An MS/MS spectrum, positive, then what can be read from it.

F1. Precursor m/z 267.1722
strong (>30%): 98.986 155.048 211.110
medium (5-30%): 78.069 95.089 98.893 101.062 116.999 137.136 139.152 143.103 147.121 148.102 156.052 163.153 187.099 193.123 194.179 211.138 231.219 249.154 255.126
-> Likely formula C12H27O4P ([M+H]+, ion C12H28O4P+). Retention 349 s.

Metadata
Organism: Homo sapiens
MS platform: maXis
Preparation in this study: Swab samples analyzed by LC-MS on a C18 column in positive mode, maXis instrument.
Study design: Surface skin metabolomics of surfers sampled at different body sites, plus a surfboard sample. Volunteers were each swabbed at nine body sites. The design allows comparison of body sites.
Material: swab, mouth
Method: C18 column, positive mode, maXis
Dataset: Surferbiome London
